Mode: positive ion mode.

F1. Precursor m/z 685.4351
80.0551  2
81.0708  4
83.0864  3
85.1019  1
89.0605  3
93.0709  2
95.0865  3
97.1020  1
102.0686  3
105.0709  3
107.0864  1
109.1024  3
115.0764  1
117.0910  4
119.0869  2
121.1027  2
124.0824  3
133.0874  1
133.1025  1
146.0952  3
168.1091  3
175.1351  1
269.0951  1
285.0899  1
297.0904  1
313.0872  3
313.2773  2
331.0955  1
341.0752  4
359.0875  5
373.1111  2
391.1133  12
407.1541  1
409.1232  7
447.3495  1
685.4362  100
Composition C42H63NaO4P+; not identified further. This ion alone may not settle the call. Retention 352 s.

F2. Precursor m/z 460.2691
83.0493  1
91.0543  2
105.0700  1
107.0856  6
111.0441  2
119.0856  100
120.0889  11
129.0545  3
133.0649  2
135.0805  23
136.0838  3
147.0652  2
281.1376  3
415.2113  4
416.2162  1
Likely formula C26H34O6 ([M+NH4]+, ion C26H38NO6+). This scan alone may not settle the call. Retention 290 s.
Peak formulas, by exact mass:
  107.0856 = C8H11+
  119.0856 = C9H11+
  135.0805 = C9H11O+

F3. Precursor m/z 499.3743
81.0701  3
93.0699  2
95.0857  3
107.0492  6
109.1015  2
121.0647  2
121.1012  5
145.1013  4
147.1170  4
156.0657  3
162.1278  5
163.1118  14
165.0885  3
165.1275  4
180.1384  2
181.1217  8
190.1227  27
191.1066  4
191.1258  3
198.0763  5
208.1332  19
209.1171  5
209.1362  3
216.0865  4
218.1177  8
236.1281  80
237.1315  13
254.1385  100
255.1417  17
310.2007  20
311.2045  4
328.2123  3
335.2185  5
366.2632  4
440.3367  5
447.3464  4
Ion formula probably C27H51N2O6+. Retention 341 s.
Peak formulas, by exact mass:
  107.0492 = C7H7O+
  145.1013 = C11H13+
  147.1170 = C11H15+
  162.1278 = C11H16N+
  163.1118 = C11H15O+
  181.1217 = C11H17O2+
  190.1227 = C12H16NO+
  198.0763 = C9H12NO4+
  208.1332 = C12H18NO2+
  209.1171 = C12H17O3+
  218.1177 = C13H16NO2+
  236.1281 = C13H18NO3+
  254.1385 = C13H20NO4+
  310.2007 = C17H28NO4+ loss of C10H23NO2
  335.2185 = C15H31N2O6+ loss of C12H20
  440.3367 = C25H46NO5+ loss of C2H5NO

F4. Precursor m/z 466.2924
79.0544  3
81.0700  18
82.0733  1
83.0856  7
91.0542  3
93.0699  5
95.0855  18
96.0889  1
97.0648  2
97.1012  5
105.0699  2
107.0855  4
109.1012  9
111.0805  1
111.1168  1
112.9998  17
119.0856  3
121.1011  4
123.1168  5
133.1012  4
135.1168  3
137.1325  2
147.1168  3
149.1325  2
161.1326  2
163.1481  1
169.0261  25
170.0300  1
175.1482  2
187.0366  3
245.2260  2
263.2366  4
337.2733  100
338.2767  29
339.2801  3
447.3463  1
Tentatively CCCCCC=CCC=CCCCCCCCC(=O)OCC(O)COP(=O)(O)OC or a related isomer (C22H41O7P, [M+NH4]+). Class: Glycerophospholipids. Retention 316 s.
Peak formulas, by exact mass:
  81.0700 = C6H9+
  83.0856 = C6H11+
  93.0699 = C7H9+
  95.0855 = C7H11+
  97.1012 = C7H13+
  107.0855 = C8H11+
  109.1012 = C8H13+
  112.9998 = CH6O4P+
  123.1168 = C9H15+
  169.0261 = C4H10O5P+
  337.2733 = C21H37O3+ loss of CH8NO4P
Ranked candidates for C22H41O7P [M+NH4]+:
  CCCCCC=CCC=CCCCCCCCC(=O)OCC(O)COP(=O)(O)OC, p=52%
  CCCCCC=CCC=CCCCCCCCC(=O)OC(CO)COP(=O)(O)OC (in silico), p=4%
  something else, p=44%

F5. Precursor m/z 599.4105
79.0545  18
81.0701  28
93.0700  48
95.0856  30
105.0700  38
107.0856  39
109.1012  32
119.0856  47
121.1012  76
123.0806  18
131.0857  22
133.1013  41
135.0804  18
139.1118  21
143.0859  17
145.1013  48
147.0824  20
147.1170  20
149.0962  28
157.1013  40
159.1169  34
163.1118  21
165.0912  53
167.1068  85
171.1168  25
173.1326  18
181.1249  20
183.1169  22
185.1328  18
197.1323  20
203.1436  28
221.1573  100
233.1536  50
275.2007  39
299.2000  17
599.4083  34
Ion formula probably C40H55O4+. Retention 355 s.
Peak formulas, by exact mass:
  79.0545 = C6H7+
  81.0701 = C6H9+
  93.0700 = C7H9+
  95.0856 = C7H11+
  105.0700 = C8H9+
  107.0856 = C8H11+
  109.1012 = C8H13+
  119.0856 = C9H11+
  123.0806 = C8H11O+
  131.0857 = C10H11+
  133.1013 = C10H13+
  135.0804 = C9H11O+
  139.1118 = C9H15O+
  143.0859 = C11H11+
  145.1013 = C11H13+
  147.1170 = C11H15+
  149.0962 = C10H13O+
  157.1013 = C12H13+
  159.1169 = C12H15+
  163.1118 = C11H15O+
  165.0912 = C10H13O2+
  167.1068 = C10H15O2+
  171.1168 = C13H15+
  173.1326 = C13H17+
  183.1169 = C14H15+
  185.1328 = C14H17+
  197.1323 = C15H17+
  203.1436 = C14H19O+
  233.1536 = C15H21O2+
  275.2007 = C18H27O2+
  299.2000 = C20H27O2+
  599.4083 = C40H55O4+ (precursor)

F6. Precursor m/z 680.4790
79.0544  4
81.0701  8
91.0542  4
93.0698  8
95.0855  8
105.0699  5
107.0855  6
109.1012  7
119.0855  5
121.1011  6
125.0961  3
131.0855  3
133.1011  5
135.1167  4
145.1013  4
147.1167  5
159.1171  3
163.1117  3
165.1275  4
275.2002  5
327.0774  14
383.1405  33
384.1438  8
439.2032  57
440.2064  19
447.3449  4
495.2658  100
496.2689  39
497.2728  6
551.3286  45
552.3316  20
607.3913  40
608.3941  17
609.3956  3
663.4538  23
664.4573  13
Likely Tris(2,4-di-tert-butylphenyl)phosphate, CC(C)(C)c1ccc(OP(=O)(Oc2ccc(C(C)(C)C)cc2C(C)(C)C)Oc2ccc(C(C)(C)C)cc2C(C)(C)C)c(C(C)(C)C)c1 (C42H63O4P, [M+NH4]+). Retention 347 s.
Peak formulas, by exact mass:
  79.0544 = C6H7+
  81.0701 = C6H9+
  93.0698 = C7H9+
  95.0855 = C7H11+
  105.0699 = C8H9+
  107.0855 = C8H11+
  109.1012 = C8H13+
  119.0855 = C9H11+
  133.1011 = C10H13+
  145.1013 = C11H13+
  147.1167 = C11H15+
  327.0774 = C18H16O4P+
  383.1405 = C22H24O4P+
  439.2032 = C26H32O4P+
  495.2658 = C30H40O4P+ loss of C12H27N
  551.3286 = C34H48O4P+ loss of C8H19N
  607.3913 = C38H56O4P+ loss of C4H11N
  663.4538 = C42H64O4P+ loss of NH3
Ranked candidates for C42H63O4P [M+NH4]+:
  Tris(2,4-di-tert-butylphenyl)phosphate, CC(C)(C)c1ccc(OP(=O)(Oc2ccc(C(C)(C)C)cc2C(C)(C)C)Oc2ccc(C(C)(C)C)cc2C(C)(C)C)c(C(C)(C)C)c1, p=83%
  something else, p=17%

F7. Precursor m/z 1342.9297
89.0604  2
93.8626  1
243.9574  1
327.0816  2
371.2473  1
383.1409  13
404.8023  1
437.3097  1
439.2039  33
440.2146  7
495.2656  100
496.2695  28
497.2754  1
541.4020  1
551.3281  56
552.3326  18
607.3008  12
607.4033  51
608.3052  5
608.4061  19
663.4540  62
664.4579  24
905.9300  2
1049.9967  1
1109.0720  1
Composition C84H130NO8P2+; not identified further. This ion alone may not settle the call. Some main peaks are unassigned, so the spectrum may be mixed. Retention 353 s.

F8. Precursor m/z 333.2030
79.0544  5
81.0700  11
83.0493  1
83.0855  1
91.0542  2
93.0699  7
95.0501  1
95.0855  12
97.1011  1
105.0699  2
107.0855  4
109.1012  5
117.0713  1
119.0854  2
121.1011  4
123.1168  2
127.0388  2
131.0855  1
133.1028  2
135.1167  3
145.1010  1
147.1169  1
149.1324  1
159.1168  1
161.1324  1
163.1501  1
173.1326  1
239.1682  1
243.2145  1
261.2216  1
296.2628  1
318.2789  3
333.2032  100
Ion formula probably C18H30NaO4+. Retention 293 s.
Peak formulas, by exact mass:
  79.0544 = C6H7+
  81.0700 = C6H9+
  83.0493 = C5H7O+
  83.0855 = C6H11+
  91.0542 = C7H7+
  93.0699 = C7H9+
  95.0501 = C6H7O+
  95.0855 = C7H11+
  97.1011 = C7H13+
  105.0699 = C8H9+
  107.0855 = C8H11+
  109.1012 = C8H13+
  119.0854 = C9H11+
  123.1168 = C9H15+
  127.0388 = C6H7O3+
  131.0855 = C10H11+
  135.1167 = C10H15+ loss of C8H15NaO4
  145.1010 = C11H13+ loss of C7H17NaO4
  147.1169 = C11H15+ loss of C7H15NaO4
  149.1324 = C11H17+ loss of C7H13NaO4
  159.1168 = C12H15+ loss of C6H15NaO4
  161.1324 = C12H17+ loss of C6H13NaO4
  173.1326 = C13H17+ loss of C5H13NaO4
  333.2032 = C18H30NaO4+ (precursor)

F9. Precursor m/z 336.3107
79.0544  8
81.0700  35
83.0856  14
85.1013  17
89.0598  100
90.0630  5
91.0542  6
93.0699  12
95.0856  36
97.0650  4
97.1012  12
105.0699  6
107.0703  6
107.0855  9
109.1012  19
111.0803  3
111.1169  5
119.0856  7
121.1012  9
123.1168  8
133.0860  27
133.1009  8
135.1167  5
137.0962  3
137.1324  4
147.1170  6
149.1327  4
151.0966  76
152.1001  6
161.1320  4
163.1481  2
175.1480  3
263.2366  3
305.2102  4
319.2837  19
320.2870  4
[M+NH4]+ of C18H38O4; probably Triethylene Glycol Monododecyl Ether, CCCCCCCCCCCCOCCOCCOCCO or a near isomer. Retention 330 s.
Peak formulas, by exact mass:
  79.0544 = C6H7+
  81.0700 = C6H9+
  83.0856 = C6H11+
  85.1013 = C6H13+
  91.0542 = C7H7+
  93.0699 = C7H9+
  95.0856 = C7H11+
  97.1012 = C7H13+
  105.0699 = C8H9+
  107.0703 = C4H11O3+
  107.0855 = C8H11+
  109.1012 = C8H13+
  111.1169 = C8H15+
  119.0856 = C9H11+
  123.1168 = C9H15+
  133.1009 = C10H13+
  135.1167 = C10H15+
  137.1324 = C10H17+ loss of C8H25NO4
  147.1170 = C11H15+ loss of C7H27NO4
  151.0966 = C6H15O4+ loss of C12H27N
  319.2837 = C18H39O4+ loss of NH3
Ranked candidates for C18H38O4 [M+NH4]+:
  Triethylene Glycol Monododecyl Ether, CCCCCCCCCCCCOCCOCCOCCO, p=77%
  2-[2-[2-(3-methylundecoxy)ethoxy]ethoxy]ethanol, CCCCCCCCC(C)CCOCCOCCOCCO, p=3%
  something else, p=20%

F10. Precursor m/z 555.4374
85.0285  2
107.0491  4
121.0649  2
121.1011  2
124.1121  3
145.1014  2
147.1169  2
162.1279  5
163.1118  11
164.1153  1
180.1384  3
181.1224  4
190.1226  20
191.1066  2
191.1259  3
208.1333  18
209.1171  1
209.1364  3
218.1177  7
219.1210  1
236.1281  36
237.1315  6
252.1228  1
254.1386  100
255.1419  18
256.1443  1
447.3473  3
Ion formula probably C31H59N2O6+. Retention 354 s.
Peak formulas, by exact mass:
  107.0491 = C7H7O+
  162.1279 = C11H16N+
  163.1118 = C11H15O+
  190.1226 = C12H16NO+
  208.1333 = C12H18NO2+
  218.1177 = C13H16NO2+
  236.1281 = C13H18NO3+
  254.1386 = C13H20NO4+

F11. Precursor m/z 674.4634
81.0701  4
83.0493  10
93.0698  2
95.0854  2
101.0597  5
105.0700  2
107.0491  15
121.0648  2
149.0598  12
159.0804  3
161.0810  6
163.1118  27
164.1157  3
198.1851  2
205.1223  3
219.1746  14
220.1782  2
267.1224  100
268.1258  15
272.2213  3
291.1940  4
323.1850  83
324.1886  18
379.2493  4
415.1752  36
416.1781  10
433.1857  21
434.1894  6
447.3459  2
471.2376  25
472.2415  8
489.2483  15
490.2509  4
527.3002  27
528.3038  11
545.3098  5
Likely CC(C)(C)c1cc(CCC(=O)OCC(CO)(CO)COC(=O)CCc2cc(C(C)(C)C)c(O)c(C(C)(C)C)c2)cc(C(C)(C)C)c1O (C39H60O8, [M+NH4]+). Retention 337 s.
Peak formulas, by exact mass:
  83.0493 = C5H7O+
  101.0597 = C5H9O2+
  107.0491 = C7H7O+ hydroxybenzyl
  149.0598 = C9H9O2+
  161.0810 = C7H13O4+
  163.1118 = C11H15O+
  219.1746 = C15H23O+ (piece *Cc1cc(C(C)(C)C)c(O)c(C(C)(C)C)c1)
  267.1224 = C14H19O5+
  323.1850 = C18H27O5+
  433.1857 = C23H29O8+
  489.2483 = C27H37O8+ loss of C12H27N
  545.3098 = C31H45O8+ loss of C8H19N
Ranked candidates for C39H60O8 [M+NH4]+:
  CC(C)(C)c1cc(CCC(=O)OCC(CO)(CO)COC(=O)CCc2cc(C(C)(C)C)c(O)c(C(C)(C)C)c2)cc(C(C)(C)C)c1O, p=75%
  something else, p=25%

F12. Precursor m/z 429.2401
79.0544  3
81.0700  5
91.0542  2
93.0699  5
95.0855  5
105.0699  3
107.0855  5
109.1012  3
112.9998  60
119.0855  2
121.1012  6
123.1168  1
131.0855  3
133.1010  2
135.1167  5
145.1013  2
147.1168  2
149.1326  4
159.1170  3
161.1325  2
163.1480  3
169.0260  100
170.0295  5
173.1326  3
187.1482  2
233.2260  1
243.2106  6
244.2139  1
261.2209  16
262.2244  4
Formula candidates: C22H38O6P+ (93% of fragment height); C27H34NaO3+ (93% of fragment height). The first would be C22H37O6P as [M+H]+. Under C22H38O6P+: fragment formulas: 261.2209 C18H29O+, 243.2106 C18H27+, 169.0260 C4H10O5P+, 135.1167 C10H15+, 112.9998 CH6O4P+, 107.0855 C8H11+, 95.0855 C7H11+, 93.0699 C7H9+, 81.0700 C6H9+. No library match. Retention 305 s.

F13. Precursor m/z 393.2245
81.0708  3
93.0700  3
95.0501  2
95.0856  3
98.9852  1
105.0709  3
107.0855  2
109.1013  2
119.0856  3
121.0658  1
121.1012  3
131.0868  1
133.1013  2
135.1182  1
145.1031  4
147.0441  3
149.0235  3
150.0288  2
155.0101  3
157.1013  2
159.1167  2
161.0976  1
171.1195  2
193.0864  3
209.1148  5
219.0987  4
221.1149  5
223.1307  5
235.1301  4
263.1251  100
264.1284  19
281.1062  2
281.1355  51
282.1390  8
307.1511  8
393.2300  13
Likely formula C20H34O6 ([M+Na]+, ion C20H34NaO6+). This scan alone may not settle the call. Retention 314 s.
Peak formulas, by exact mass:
  209.1148 = C10H18NaO3+ loss of C10H16O3
  219.0987 = C11H16NaO3+ loss of C9H18O3
  221.1149 = C11H18NaO3+ loss of C9H16O3
  223.1307 = C11H20NaO3+ loss of C9H14O3
  235.1301 = C12H20NaO3+ loss of C8H14O3
  263.1251 = C13H20NaO4+ loss of C7H14O2
  281.1355 = C13H22NaO5+ loss of C7H12O
  307.1511 = C15H24NaO5+ loss of C5H10O

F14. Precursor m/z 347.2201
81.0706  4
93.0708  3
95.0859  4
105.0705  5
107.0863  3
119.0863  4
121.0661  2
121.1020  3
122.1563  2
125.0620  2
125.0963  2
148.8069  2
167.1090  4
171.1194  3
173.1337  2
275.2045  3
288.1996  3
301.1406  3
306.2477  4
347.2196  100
Ion formula probably C21H31O4+. This scan alone may not settle the call. Retention 286 s.

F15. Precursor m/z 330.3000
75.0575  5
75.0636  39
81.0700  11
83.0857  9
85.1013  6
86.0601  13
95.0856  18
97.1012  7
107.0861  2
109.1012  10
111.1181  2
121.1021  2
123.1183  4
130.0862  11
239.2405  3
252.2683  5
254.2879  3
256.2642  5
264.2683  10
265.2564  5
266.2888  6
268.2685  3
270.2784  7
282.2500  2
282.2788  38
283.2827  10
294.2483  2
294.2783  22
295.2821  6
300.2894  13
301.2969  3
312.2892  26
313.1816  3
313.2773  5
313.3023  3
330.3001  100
Composition C19H40NO3+; not identified further. Retention 305 s.
Peak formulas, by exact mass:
  81.0700 = C6H9+
  83.0857 = C6H11+
  85.1013 = C6H13+
  86.0601 = C4H8NO+
  95.0856 = C7H11+
  97.1012 = C7H13+
  107.0861 = C8H11+
  109.1012 = C8H13+
  130.0862 = C6H12NO2+
  252.2683 = C17H34N+ loss of C2H6O3
  256.2642 = C16H34NO+ loss of C3H6O2
  264.2683 = C18H34N+ loss of CH6O3
  270.2784 = C17H36NO+ loss of C2H4O2
  282.2788 = C18H36NO+ loss of CH4O2
  294.2783 = C19H36NO+ loss of 2 H2O
  300.2894 = C18H38NO2+ loss of CH2O
  312.2892 = C19H38NO2+ loss of H2O
  330.3001 = C19H40NO3+ (precursor)

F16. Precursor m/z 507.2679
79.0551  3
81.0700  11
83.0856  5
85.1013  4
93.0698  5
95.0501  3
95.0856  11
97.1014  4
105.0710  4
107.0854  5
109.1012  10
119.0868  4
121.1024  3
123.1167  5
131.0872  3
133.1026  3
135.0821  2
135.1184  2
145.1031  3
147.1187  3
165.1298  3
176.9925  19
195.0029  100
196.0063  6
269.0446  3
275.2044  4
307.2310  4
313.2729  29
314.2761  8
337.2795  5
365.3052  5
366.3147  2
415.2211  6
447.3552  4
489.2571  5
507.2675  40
Probably LPG 16:0, C22H45O9P, as [M+Na]+. Retention 314 s.
Peak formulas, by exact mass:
  81.0700 = C6H9+
  83.0856 = C6H11+
  85.1013 = C6H13+
  93.0698 = C7H9+
  95.0856 = C7H11+
  97.1014 = C7H13+
  107.0854 = C8H11+
  109.1012 = C8H13+
  123.1167 = C9H15+
  176.9925 = C3H7NaO5P+
  195.0029 = C3H9NaO6P+
  313.2729 = C19H37O3+ loss of C3H8NaO6P
  415.2211 = C19H37NaO6P+ loss of C3H8O3
  489.2571 = C22H43NaO8P+ loss of H2O
  507.2675 = C22H45NaO9P+ (precursor)

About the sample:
Source: Zea mays with Bacillus subtilis
Acquired on: Q-Exactive
Preparation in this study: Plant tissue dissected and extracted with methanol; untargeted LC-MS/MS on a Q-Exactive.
Material: corn plant tissue
Extract: methanol
Treatment: Bacillus subtilis inoculation
Study: Corn-Bacillus Interaction V
Accession: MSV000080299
